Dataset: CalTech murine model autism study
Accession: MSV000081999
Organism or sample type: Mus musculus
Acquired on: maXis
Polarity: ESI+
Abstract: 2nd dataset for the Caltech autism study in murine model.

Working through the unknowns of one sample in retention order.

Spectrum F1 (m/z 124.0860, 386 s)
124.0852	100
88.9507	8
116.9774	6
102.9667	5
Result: Best ion formula, uncertain: C6H10N3+. A better scan would help confirm this.

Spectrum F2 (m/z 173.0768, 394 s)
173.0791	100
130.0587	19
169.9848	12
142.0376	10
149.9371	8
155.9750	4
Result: Likely inorganic or metal-containing ion. A better scan would help confirm this.

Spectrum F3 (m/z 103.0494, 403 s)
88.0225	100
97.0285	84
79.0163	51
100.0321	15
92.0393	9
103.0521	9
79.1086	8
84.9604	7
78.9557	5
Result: Best ion formula, uncertain: C3H7N2O2+. A better scan would help confirm this. Much of the strong signal is not assigned to this ion.

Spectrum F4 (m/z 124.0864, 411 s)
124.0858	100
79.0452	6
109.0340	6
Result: Best ion formula, uncertain: C6H10N3+. A better scan would help confirm this.

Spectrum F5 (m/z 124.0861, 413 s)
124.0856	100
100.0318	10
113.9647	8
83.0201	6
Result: Best ion formula, uncertain: C6H10N3+.

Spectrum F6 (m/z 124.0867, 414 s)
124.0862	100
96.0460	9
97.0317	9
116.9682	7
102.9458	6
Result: Best ion formula, uncertain: C6H10N3+.

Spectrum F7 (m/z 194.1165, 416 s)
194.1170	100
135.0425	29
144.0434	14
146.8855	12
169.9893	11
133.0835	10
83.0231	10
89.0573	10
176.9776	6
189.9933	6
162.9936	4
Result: Best ion formula, uncertain: C11H16NO2+. A better scan would help confirm this.

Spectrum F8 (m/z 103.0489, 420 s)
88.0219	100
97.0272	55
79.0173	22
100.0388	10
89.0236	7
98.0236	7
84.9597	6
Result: Not annotated.

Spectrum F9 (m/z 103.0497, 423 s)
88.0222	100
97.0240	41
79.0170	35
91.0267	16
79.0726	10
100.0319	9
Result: Best ion formula, uncertain: C3H7N2O2+. A better scan would help confirm this. Much of the strong signal is not assigned to this ion.

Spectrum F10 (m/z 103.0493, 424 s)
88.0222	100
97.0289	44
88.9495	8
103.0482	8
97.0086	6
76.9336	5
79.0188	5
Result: Best ion formula, uncertain: C3H7N2O2+. A better scan would help confirm this. Much of the strong signal is not assigned to this ion.

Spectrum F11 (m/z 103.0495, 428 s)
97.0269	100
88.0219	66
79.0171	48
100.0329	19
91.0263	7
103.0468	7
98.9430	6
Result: Best ion formula, uncertain: C3H7N2O2+. A better scan would help confirm this. Much of the strong signal is not assigned to this ion.

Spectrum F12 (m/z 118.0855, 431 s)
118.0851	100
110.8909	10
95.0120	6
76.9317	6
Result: Best ion formula, uncertain: C5H12NO2+.

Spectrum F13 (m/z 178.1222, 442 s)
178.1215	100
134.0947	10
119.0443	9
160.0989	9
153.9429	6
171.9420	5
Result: The ion is C11H16NO+.

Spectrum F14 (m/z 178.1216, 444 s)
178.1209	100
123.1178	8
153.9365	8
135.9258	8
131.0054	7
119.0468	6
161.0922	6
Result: The ion is C11H16NO+. A better scan would help confirm this.

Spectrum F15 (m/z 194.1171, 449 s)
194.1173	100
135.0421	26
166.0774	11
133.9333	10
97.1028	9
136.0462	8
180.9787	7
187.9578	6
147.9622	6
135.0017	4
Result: Best ion formula, uncertain: C11H16NO2+.

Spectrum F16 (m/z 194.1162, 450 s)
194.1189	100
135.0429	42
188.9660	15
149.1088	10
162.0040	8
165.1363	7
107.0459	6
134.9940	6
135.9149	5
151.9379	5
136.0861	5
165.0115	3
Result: The ion is C11H16NO2+. A better scan would help confirm this.

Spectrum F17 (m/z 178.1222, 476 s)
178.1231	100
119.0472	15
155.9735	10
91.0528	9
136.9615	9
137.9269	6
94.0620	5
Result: The ion is C11H16NO+.

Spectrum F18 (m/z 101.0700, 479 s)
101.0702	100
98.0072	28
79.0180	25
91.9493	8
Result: Best ion formula, uncertain: C4H9N2O+. A better scan would help confirm this.

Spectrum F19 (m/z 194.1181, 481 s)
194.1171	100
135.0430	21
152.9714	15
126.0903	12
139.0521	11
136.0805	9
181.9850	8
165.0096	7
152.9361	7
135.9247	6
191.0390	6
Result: C11H16NO2+; most likely C11H15NO2 as [M+H]+. No structure assigned.

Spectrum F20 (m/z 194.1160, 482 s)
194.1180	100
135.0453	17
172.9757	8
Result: Best ion formula, uncertain: C11H16NO2+. A better scan would help confirm this.

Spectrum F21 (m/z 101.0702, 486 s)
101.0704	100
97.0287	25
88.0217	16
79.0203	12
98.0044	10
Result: Best ion formula, uncertain: C4H9N2O+. A better scan would help confirm this.

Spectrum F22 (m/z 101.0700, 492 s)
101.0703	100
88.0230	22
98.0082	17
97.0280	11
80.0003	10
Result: Best ion formula, uncertain: C4H9N2O+. A better scan would help confirm this.

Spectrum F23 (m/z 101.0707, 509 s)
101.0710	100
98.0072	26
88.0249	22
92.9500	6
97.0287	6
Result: Best ion formula, uncertain: C4H9N2O+.

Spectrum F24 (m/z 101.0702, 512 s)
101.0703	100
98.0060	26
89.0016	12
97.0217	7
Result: Best ion formula, uncertain: C4H9N2O+.

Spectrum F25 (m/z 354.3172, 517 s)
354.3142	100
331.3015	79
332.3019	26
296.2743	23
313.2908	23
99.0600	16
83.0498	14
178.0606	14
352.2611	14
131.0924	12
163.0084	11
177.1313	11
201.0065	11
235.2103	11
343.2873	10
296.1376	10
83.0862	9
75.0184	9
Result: Unknown.
